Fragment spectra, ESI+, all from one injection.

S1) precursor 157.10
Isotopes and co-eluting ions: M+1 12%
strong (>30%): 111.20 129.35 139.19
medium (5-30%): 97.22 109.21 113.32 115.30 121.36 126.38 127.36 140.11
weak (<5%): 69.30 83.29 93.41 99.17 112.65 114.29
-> Ion formula probably C7H13N2O2+. This spectrum alone may not be enough to confirm it. RT = 6.4 min Collision energy 35.

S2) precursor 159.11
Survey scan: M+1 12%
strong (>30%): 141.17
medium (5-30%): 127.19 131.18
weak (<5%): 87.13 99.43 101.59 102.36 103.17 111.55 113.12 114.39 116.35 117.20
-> Ion formula probably C7H15N2O2+. This spectrum alone may not be enough to confirm it. RT = 6.9 min Collision energy 35.

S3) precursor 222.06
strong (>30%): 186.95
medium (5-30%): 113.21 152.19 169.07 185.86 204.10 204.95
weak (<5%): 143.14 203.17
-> Ion formula probably C7H12NO7+. This spectrum alone may not be enough to confirm it. RT = 7.2 min Collision energy 35.

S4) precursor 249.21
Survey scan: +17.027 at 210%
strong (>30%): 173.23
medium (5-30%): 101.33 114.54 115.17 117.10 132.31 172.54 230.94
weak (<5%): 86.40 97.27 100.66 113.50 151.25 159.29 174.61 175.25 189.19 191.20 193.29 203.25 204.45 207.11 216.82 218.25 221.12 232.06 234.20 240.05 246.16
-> Ion formula probably C13H29O4+. This spectrum alone may not be enough to confirm it. RT = 8.8 min Collision energy 35.

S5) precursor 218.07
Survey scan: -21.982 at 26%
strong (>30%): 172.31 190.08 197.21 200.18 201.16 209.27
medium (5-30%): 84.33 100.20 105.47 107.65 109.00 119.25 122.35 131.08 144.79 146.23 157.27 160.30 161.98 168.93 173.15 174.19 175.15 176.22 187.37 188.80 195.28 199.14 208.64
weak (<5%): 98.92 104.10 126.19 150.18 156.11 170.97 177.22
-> Ion formula probably C8H12NO6+. This spectrum alone may not be enough to confirm it. RT = 9.3 min Collision energy 35.

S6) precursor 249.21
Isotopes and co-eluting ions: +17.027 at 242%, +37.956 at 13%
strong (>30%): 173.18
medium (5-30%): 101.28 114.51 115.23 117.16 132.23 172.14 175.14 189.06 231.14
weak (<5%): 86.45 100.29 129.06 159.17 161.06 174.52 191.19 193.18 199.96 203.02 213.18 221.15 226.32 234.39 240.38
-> Ion formula probably C13H29O4+. This spectrum alone may not be enough to confirm it. RT = 9.7 min Collision energy 35.

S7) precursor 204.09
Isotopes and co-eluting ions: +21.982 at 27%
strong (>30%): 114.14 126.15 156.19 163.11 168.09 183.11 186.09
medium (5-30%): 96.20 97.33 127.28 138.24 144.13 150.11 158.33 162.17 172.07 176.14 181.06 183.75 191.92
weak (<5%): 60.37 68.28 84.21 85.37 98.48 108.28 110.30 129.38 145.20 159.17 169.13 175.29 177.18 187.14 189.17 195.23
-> Ion formula probably C8H14NO5+. This spectrum alone may not be enough to confirm it. RT = 9.9 min Collision energy 35.

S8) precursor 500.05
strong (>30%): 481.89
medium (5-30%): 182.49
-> Reads as multiply charged ion. Another ion of the same compound would help confirm this. Confidence 0.90. RT = 10.1 min Collision energy 35.

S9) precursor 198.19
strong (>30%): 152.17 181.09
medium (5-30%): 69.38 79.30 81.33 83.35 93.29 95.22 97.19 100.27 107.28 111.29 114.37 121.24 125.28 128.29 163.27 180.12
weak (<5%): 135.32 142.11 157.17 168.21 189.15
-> Ion formula probably C12H24NO+. This spectrum alone may not be enough to confirm it. RT = 10.5 min Collision energy 35.

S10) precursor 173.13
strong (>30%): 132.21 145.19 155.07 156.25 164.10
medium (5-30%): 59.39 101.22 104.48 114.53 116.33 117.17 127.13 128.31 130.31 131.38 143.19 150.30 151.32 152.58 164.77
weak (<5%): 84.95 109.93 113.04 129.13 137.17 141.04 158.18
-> Ion formula probably C8H17N2O2+. This spectrum alone may not be enough to confirm it. RT = 10.7 min Collision energy 35.

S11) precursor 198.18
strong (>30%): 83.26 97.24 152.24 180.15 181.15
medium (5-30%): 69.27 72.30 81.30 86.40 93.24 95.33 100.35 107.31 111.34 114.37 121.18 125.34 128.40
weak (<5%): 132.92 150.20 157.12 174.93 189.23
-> Ion formula probably C12H24NO+. This spectrum alone may not be enough to confirm it. RT = 11.4 min Collision energy 35.

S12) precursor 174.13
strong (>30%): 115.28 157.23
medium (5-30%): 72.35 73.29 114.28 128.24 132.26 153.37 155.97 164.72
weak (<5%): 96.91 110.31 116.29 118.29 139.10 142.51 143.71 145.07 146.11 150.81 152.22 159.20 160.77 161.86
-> Ion formula probably C9H20NS+. This spectrum alone may not be enough to confirm it. The spectrum may be mixed. RT = 12.0 min Collision energy 35.

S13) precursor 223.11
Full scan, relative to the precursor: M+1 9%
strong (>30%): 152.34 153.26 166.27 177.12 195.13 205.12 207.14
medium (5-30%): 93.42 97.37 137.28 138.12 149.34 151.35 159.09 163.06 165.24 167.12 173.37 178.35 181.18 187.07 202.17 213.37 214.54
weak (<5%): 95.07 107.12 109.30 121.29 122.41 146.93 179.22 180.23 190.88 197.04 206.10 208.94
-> Ion formula probably C11H15N2O3+. This spectrum alone may not be enough to confirm it. RT = 12.1 min Collision energy 35.

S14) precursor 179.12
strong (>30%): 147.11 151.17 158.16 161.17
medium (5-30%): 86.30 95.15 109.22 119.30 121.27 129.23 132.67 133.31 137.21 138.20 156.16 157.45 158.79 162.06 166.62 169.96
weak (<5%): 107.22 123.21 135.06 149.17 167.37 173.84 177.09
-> Ion formula probably C10H15N2O+. This spectrum alone may not be enough to confirm it. RT = 12.4 min Collision energy 35.

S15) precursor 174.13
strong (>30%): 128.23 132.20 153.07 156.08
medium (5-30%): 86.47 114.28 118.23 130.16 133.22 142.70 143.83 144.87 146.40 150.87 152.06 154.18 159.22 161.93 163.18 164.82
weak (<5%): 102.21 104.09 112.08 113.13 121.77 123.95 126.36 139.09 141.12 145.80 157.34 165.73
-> Ion formula probably C9H20NS+. This spectrum alone may not be enough to confirm it. RT = 12.4 min Collision energy 35.

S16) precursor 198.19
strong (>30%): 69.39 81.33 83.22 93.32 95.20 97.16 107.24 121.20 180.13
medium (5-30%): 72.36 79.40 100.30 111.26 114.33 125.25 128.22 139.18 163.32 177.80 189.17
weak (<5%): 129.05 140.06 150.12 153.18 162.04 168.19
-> Ion formula probably C12H24NO+. This spectrum alone may not be enough to confirm it. RT = 12.5 min Collision energy 35.
